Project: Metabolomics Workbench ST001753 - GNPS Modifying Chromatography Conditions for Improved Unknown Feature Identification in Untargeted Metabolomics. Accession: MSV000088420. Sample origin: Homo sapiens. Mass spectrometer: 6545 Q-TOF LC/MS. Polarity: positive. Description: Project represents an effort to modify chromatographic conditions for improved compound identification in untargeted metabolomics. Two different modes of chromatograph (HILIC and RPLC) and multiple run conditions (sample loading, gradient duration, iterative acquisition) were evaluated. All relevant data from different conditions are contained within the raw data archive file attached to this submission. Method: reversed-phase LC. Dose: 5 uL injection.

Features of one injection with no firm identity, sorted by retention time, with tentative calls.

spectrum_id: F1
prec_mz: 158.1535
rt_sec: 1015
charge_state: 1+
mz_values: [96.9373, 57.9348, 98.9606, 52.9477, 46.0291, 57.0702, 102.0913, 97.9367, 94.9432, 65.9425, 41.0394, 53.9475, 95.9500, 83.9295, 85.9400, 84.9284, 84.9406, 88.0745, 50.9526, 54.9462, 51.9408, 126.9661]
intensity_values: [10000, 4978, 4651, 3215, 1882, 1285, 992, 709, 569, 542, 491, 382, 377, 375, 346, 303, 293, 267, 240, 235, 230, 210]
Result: Best ion formula, uncertain: C9H20NO+. This spectrum alone may not be enough to confirm it. Much of the strong signal is not assigned to this ion.

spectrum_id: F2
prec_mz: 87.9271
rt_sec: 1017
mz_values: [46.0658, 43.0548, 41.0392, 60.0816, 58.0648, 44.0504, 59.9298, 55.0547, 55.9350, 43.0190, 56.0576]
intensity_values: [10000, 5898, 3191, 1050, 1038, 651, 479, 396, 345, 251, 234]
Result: No confident formula. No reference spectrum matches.

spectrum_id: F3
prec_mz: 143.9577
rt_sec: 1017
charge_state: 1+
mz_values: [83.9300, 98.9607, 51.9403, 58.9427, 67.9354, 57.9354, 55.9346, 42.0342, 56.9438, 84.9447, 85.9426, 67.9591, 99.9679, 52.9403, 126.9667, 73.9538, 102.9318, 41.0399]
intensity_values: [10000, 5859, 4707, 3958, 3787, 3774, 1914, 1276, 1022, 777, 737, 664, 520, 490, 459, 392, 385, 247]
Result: Reads as inorganic or metal-containing ion. (p = 0.80)

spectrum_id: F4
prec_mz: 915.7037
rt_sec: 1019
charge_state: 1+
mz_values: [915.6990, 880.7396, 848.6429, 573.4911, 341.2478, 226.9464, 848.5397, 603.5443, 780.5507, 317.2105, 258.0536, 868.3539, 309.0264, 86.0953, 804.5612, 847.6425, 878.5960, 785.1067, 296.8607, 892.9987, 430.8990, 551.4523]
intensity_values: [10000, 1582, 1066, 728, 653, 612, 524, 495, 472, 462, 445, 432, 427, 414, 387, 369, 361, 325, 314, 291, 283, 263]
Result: Fragments with one fitting formula: 86.0953 C5H12N+. Often a marker: 86.0953 (leucine or isoleucine immonium); isomers are possible. No confident formula. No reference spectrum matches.

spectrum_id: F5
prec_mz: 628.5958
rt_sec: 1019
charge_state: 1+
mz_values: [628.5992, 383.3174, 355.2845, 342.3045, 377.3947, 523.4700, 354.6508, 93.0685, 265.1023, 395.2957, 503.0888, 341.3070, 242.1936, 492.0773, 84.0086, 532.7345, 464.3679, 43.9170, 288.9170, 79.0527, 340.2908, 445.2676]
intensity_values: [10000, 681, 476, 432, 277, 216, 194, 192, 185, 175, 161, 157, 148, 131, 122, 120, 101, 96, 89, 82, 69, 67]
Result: Ion formula C40H79NNaO2+; adduct and structure open. This ion alone may not settle the call.

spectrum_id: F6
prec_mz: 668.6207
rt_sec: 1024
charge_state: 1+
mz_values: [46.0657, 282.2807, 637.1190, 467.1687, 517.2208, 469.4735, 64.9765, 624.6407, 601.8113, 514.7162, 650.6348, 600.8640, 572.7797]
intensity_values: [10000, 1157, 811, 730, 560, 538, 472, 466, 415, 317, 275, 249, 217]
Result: Best ion formula, uncertain: C41H82NO5+. (p = 0.66)

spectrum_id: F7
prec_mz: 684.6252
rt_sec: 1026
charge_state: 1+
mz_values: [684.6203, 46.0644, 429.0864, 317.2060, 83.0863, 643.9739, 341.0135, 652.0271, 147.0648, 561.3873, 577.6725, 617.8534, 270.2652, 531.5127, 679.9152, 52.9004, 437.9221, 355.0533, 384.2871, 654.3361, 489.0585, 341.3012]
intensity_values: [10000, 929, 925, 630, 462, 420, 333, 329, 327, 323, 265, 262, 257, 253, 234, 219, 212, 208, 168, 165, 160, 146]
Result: Best ion formula, uncertain: C43H83NNaO3+. This ion alone may not settle the call.

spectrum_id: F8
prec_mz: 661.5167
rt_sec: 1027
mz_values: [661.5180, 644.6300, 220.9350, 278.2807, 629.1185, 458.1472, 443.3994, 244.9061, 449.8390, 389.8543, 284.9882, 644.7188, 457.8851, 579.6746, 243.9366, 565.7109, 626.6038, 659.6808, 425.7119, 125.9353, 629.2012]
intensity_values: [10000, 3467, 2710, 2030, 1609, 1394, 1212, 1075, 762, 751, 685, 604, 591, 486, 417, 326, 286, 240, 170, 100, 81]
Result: Best ion formula, uncertain: C39H74KO5+. This ion alone may not settle the call.

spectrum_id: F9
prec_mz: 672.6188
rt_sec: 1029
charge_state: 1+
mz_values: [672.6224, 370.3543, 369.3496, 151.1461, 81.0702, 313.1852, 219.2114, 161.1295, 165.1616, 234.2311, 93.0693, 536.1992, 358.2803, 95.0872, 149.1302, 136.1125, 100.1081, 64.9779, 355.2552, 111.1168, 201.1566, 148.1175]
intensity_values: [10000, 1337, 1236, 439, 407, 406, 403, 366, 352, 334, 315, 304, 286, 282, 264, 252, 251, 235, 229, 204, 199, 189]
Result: Fragments with one fitting formula: 136.1125 C9H14N+, 111.1168 C8H15+, 93.0693 C7H9+, 81.0702 C6H9+. No confident formula. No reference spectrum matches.

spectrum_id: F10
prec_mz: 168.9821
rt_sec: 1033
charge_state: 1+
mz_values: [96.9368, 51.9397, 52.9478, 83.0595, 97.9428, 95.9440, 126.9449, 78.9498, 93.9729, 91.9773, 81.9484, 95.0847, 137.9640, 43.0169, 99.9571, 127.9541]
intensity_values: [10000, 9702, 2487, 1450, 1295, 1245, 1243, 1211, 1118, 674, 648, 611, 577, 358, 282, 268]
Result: Reads as inorganic or metal-containing ion. (p = 0.80)

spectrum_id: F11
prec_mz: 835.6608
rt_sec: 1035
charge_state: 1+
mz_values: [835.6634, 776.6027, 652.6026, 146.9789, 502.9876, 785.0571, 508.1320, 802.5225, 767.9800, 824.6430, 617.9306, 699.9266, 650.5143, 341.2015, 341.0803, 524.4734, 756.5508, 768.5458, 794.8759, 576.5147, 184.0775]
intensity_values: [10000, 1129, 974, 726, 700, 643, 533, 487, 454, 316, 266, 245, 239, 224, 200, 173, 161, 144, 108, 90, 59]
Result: Best ion formula, uncertain: C47H93N2NaO6P+. This scan alone may not settle the call.

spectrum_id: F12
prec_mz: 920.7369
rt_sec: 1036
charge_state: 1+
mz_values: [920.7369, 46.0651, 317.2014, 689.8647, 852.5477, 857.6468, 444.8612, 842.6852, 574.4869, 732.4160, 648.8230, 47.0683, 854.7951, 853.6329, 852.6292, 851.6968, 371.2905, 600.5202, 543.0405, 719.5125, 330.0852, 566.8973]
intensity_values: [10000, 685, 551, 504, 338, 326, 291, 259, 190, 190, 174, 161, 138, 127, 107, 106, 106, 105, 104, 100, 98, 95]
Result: Losses from the precursor: C6H6 to 842.6852. Fragments with one fitting formula: 46.0651 C2H8N+. No confident formula. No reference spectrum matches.

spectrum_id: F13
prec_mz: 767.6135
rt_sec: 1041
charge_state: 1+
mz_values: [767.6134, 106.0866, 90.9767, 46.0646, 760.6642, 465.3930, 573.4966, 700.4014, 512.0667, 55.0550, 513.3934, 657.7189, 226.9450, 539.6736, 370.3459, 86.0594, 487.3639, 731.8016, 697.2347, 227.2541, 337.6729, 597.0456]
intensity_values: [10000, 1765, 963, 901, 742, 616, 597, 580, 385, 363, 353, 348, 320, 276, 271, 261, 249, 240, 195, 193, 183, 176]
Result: Fragments with one fitting formula: 106.0866 C4H12NO2+, 86.0594 C4H8NO+, 55.0550 C4H7+, 46.0646 C2H8N+. No confident formula. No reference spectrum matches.

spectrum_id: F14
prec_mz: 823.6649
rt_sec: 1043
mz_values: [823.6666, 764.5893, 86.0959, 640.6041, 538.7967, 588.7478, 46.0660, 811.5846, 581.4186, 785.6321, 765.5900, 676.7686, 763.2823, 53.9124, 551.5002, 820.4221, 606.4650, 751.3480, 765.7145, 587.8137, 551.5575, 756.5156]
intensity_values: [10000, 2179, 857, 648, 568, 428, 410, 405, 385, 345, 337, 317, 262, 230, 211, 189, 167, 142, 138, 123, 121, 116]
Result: Losses from the precursor: C3H9N to 764.5893. Fragment formulas: 764.5893 C43H84NNaO6P+, 86.0959 C5H12N+, 46.0660 C2H8N+. A weak lead: SM 41:1;O2, C46H93N2O6P, [M+Na]+. (p = 0.58)

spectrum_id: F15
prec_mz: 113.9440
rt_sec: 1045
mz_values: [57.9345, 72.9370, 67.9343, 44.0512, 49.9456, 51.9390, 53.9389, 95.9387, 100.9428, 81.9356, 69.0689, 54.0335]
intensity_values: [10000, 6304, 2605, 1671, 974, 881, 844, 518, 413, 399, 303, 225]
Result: Reads as inorganic or metal-containing ion. (p = 0.80)

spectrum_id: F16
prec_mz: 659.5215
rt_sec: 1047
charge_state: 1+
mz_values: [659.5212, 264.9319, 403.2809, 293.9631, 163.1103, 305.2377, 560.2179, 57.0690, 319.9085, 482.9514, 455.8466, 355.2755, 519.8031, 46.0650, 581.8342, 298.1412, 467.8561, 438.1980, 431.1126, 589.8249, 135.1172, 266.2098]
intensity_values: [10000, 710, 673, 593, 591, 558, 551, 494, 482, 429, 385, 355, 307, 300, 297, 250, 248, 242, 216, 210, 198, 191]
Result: Fragments with one fitting formula: 135.1172 C10H15+, 57.0690 C4H9+, 46.0650 C2H8N+. No confident formula. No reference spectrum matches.

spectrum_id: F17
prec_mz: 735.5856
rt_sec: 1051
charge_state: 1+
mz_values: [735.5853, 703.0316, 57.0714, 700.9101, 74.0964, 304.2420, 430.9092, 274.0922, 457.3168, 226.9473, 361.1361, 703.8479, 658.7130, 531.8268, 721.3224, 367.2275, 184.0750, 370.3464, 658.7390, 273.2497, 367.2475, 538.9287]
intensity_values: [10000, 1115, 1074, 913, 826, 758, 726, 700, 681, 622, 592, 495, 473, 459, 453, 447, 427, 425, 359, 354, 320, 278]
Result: Fragments with one fitting formula: 74.0964 C4H12N+. No confident formula. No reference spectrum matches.

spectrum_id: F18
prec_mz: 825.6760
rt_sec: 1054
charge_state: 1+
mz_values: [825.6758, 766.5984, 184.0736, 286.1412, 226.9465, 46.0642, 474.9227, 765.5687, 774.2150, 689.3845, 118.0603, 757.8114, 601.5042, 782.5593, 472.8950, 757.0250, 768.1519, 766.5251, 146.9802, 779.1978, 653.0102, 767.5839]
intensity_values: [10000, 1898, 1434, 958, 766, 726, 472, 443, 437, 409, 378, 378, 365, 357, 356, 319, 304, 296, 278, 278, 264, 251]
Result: Losses from the precursor: C3H9N to 766.5984. Fragments with one fitting formula: 46.0642 C2H8N+. No confident formula. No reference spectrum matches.

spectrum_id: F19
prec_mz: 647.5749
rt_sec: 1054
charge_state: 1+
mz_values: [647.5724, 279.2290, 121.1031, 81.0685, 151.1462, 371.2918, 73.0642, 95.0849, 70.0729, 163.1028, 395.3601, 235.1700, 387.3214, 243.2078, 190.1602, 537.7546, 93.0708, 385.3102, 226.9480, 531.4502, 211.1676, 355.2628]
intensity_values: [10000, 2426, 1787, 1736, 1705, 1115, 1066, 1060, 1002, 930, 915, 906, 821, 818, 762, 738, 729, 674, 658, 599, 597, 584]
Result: Fragments with one fitting formula: 95.0849 C7H11+. No confident formula. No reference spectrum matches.

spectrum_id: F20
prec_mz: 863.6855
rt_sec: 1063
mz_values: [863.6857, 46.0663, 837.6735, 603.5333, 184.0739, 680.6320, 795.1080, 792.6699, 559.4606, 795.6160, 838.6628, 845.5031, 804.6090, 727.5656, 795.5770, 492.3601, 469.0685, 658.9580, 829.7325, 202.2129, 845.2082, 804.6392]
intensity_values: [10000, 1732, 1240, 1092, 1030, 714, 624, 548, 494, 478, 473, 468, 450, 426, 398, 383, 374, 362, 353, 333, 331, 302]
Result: Losses from the precursor: C3H9N to 804.6090, C5H8 to 795.6160. No confident formula. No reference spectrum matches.

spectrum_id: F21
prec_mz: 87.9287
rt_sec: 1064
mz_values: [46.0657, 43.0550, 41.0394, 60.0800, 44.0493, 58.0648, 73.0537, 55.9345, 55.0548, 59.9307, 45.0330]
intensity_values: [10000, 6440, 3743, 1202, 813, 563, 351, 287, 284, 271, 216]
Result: No confident formula. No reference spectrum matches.

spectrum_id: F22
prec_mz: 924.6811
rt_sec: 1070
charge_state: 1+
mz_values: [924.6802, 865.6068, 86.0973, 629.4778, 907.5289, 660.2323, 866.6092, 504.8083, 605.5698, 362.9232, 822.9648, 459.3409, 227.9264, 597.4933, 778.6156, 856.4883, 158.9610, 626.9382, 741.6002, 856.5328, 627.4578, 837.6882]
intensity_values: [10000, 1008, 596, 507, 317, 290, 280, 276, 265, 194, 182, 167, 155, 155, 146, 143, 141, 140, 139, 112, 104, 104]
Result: Losses from the precursor: C3H9N to 865.6068, C6H10O4 to 778.6156. Best ion formula, uncertain: C54H96NNaO7P+.
